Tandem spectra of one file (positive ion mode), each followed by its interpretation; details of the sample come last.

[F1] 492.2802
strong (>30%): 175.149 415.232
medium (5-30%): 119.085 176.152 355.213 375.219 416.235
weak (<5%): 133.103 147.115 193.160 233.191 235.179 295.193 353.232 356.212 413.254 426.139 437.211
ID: Main product ions: 415.232 C21H35O8+, 175.149 C13H19+, 119.085 C9H11+. Ion C23H42NO10+, likely [M+NH4]+ of C23H38O10; structure open. It comes off at 5.4 min.
Chance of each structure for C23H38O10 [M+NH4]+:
(4,6,7,9-tetraacetyloxy-5-propyldecan-2-yl) acetate, CCCC(C(CC(C)OC(C)=O)OC(C)=O)C(OC(C)=O)C(CC(C)OC(C)=O)OC(C)=O 0.09
CCCC(CC(CC(CC(CC(C)OC(C)=O)OC(C)=O)OC(C)=O)OC(C)=O)OC(C)=O (in silico) 0.05
something else 0.86

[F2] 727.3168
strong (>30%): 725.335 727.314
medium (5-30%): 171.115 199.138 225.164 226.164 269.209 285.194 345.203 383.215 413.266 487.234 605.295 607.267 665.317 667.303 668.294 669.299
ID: Ion formula probably C33H52NaO16+. This scan alone may not settle the call. It comes off at 5.4 min.

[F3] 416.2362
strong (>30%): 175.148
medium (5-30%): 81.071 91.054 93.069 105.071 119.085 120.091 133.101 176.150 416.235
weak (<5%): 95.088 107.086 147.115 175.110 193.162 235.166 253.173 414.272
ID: Main product ions: 175.148 C13H19+, 119.085 C9H11+, 93.069 C7H9+, 81.071 C6H9+. [M+H]+ of C23H33N3O2S; best candidate, uncertain: Cc1cc(C(C)(C)C)cc(C)c1CN1CCN(c2ccc(S(N)(=O)=O)cc2)CC1. It comes off at 5.4 min.
Chance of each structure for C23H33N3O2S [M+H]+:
Cc1cc(C(C)(C)C)cc(C)c1CN1CCN(c2ccc(S(N)(=O)=O)cc2)CC1 0.51
something else 0.49

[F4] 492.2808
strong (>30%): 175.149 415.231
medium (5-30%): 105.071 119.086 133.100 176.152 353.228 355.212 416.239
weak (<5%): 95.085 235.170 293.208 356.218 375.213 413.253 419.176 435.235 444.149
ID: Assigned ions: 415.231 C21H35O8+, 175.149 C13H19+, 119.086 C9H11+. Ion C23H42NO10+, likely [M+NH4]+ of C23H38O10; structure open. Class: Carboxylic acids and derivatives. It comes off at 5.5 min.
Chance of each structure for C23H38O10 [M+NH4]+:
(4,6,7,9-tetraacetyloxy-5-propyldecan-2-yl) acetate, CCCC(C(CC(C)OC(C)=O)OC(C)=O)C(OC(C)=O)C(CC(C)OC(C)=O)OC(C)=O 0.09
CCCC(CC(CC(CC(CC(C)OC(C)=O)OC(C)=O)OC(C)=O)OC(C)=O)OC(C)=O (in silico) 0.05
something else 0.86

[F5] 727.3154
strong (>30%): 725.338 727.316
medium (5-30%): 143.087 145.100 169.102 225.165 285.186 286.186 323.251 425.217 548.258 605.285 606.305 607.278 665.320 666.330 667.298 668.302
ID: Ion formula probably C33H52NaO16+. This scan alone may not settle the call. It comes off at 5.5 min.

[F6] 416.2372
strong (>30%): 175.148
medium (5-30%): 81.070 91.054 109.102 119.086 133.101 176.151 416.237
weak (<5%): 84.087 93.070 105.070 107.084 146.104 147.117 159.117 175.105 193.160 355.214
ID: [M+H]+ of C23H33N3O2S; best candidate, uncertain: Cc1cc(C(C)(C)C)cc(C)c1CN1CCN(c2ccc(S(N)(=O)=O)cc2)CC1. It comes off at 5.5 min.
Chance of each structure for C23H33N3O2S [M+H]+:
Cc1cc(C(C)(C)C)cc(C)c1CN1CCN(c2ccc(S(N)(=O)=O)cc2)CC1 0.51
something else 0.49

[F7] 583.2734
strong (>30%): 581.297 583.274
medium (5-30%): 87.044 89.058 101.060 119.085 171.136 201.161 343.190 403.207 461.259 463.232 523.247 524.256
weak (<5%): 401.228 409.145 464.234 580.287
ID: Ion formula probably C27H44NaO12+. This scan alone may not settle the call. It comes off at 5.5 min.

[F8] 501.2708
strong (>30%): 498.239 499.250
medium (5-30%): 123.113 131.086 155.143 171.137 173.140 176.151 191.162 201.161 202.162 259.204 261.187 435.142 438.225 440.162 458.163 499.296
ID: Ion formula probably C25H41O10+. This scan alone may not settle the call. Some main peaks are unassigned, so the spectrum may be mixed. It comes off at 5.5 min.

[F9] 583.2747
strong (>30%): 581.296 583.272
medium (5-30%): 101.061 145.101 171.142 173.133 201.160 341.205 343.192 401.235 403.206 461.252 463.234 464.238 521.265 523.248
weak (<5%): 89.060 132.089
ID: Ion formula probably C27H44NaO12+. This scan alone may not settle the call. It comes off at 5.5 min.

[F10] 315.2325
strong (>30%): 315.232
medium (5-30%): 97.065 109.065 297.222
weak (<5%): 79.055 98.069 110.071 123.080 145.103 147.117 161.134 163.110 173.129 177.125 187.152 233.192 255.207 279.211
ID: Main product ions: 297.222 C21H29O+, 123.080 C8H11O+, 109.065 C7H9O+, 97.065 C6H9O+. Likely progesterone, CC(=O)C1CCC2C3CCC4=CC(=O)CCC4(C)C3CCC12C (C21H30O2, [M+H]+). Class: Steroids and steroid derivatives. It comes off at 5.5 min.
Chance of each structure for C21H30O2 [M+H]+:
progesterone, CC(=O)C1CCC2C3CCC4=CC(=O)CCC4(C)C3CCC12C 0.84
something else 0.16

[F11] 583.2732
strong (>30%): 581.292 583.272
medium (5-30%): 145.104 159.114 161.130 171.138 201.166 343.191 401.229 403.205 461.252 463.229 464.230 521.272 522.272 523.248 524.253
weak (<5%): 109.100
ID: Ion formula probably C27H44NaO12+. This scan alone may not settle the call. It comes off at 5.5 min.

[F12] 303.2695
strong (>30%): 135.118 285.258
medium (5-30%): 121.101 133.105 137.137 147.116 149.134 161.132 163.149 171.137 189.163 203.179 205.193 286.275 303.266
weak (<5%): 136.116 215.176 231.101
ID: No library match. Formula: undetermined. Mass differences fit H2O to 285.258. Low-mass fragments fit 161.132 C12H17+, 121.101 C9H13+. It comes off at 5.5 min.

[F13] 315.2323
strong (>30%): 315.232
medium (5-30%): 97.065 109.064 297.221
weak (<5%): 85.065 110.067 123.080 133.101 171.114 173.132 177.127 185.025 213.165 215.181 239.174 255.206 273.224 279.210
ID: Assigned ions: 297.221 C21H29O+, 279.210 C21H27+, 123.080 C8H11O+, 109.064 C7H9O+, 97.065 C6H9O+, 85.065 C5H9O+. [M+H]+ of C21H30O2; best candidate, uncertain: progesterone, CC(=O)C1CCC2C3CCC4=CC(=O)CCC4(C)C3CCC12C. It comes off at 5.5 min.
Chance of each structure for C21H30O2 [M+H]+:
progesterone, CC(=O)C1CCC2C3CCC4=CC(=O)CCC4(C)C3CCC12C 0.52
CC(=O)C1CCC2C1CCC1(C)C2CCC2=CC(=O)CCC21C 0.16
CC(=O)C1CCC2C3CCC4=CC(=O)CCC4C3(C)CCC12C 0.06
CC(=O)C1CCC2C3CCC4=CCC(=O)CC4(C)C3CCC12C 0.04
something else 0.22

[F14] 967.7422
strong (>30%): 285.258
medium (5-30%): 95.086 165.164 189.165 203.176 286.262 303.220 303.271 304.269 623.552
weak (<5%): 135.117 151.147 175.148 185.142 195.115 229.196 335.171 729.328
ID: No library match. Formula: undetermined. Low-mass fragments fit 165.164 C12H21+, 95.086 C7H11+. It comes off at 5.5 min.

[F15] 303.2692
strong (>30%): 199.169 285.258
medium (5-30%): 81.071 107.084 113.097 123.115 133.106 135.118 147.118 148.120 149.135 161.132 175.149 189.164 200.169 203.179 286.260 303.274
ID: Fragment formulas: 285.258 C21H33+, 203.179 C15H23+, 189.164 C14H21+, 175.149 C13H19+, 161.132 C12H17+, 113.097 C7H13O+. Ion formula probably C21H35O+. It comes off at 5.5 min.
Chance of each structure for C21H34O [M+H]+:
3beta-Hydroxypregn-5-ene, CCC1CCC2C3CC=C4CC(O)CCC4(C)C3CCC12C 0.08
CCC1CCC2C3CCC4CC(=O)CCC4(C)C3CCC12C 0.08
C=C(C)C1CCC2CC3C(CCC4CC(O)CCC43)CC21C 0.05
something else 0.79

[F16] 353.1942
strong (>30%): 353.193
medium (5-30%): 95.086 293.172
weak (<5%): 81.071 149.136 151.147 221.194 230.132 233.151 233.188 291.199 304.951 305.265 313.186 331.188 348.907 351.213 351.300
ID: The ion is C17H30NaO6+. This scan alone may not settle the call. It comes off at 5.6 min.

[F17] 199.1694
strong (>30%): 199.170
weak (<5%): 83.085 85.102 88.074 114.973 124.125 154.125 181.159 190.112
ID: Ion C12H23O2+, likely [M+H]+ of C12H22O2; structure open. It comes off at 5.6 min.

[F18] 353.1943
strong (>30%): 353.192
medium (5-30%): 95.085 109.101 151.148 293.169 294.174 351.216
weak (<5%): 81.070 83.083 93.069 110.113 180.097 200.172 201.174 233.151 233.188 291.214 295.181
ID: The ion is C17H30NaO6+. This scan alone may not settle the call. It comes off at 5.6 min.

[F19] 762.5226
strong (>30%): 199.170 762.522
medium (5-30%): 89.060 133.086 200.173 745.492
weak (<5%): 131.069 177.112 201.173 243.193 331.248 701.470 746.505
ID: Fragments: 745.492 C36H73O15+, 199.170 C12H23O2+. Likely CCCCCCCCCC(=O)OCCOCCOCCOCCOCCOCCOCCOCCOCCOCCOCCOCCOCCO (C36H72O15, [M+NH4]+). Class: Fatty Acyls. It comes off at 5.6 min.
Chance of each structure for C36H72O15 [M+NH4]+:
CCCCCCCCCC(=O)OCCOCCOCCOCCOCCOCCOCCOCCOCCOCCOCCOCCOCCO 0.73
something else 0.27

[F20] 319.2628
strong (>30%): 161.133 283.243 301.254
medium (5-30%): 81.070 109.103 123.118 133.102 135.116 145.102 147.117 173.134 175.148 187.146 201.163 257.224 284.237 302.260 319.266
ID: The ion is C21H35O2+. This scan alone may not settle the call. It comes off at 5.6 min.

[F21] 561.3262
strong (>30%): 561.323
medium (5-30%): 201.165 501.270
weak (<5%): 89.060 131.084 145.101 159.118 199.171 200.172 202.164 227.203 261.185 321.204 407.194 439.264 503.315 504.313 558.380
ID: The ion is C26H50NaO11+. This scan alone may not settle the call. It comes off at 5.6 min.

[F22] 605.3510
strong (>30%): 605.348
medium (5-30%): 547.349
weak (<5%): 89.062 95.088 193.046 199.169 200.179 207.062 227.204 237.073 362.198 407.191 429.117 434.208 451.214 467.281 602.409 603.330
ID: The ion is C28H54NaO12+. This scan alone may not settle the call. It comes off at 5.6 min.

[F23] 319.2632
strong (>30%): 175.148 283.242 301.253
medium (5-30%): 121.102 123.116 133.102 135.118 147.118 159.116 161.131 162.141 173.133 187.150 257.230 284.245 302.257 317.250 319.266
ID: Peaks explained: 301.253 C21H33O+, 283.242 C21H31+, 175.148 C13H19+, 173.133 C13H17+, 161.131 C12H17+, 121.102 C9H13+. [M+H]+ of C21H34O2; a weak lead is 3alpha-hydroxy-5alpha-pregnan-20-one, CC(=O)C1CCC2C3CCC4CC(O)CCC4(C)C3CCC12C or something close to it. Class: Steroids and steroid derivatives. It comes off at 5.7 min.
Chance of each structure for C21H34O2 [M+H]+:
3alpha-hydroxy-5alpha-pregnan-20-one, CC(=O)C1CCC2C3CCC4CC(O)CCC4(C)C3CCC12C 0.32
CC(=O)C1CCC2C3CCC4CC(C)(O)CCC4C3CCC12C 0.06
CC(=O)C1CCC2C3CCC4(C)CC(O)CCC4C3CCC12C 0.04
CC=C1CCC2C3CCC4CC(O)CCC4(C)C3C(O)CC12C 0.03
something else 0.55

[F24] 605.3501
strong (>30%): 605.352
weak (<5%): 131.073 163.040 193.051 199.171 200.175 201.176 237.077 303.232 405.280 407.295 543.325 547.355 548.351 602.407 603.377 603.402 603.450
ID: The ion is C28H54NaO12+. This scan alone may not settle the call. It comes off at 5.7 min.

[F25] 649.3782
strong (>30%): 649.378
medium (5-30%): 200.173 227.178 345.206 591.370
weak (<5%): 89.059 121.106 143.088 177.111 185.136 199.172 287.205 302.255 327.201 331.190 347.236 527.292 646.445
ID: Ion formula probably C30H58NaO13+. This scan alone may not settle the call. It comes off at 5.7 min.

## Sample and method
Source: Homo sapiens
Acquired on: maXis impact HD
Study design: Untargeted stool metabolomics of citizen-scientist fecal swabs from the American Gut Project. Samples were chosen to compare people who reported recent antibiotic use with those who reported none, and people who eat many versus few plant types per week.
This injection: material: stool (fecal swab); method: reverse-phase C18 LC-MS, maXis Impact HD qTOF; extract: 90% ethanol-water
Dataset: American Gut Phase 1 - Metabolomics
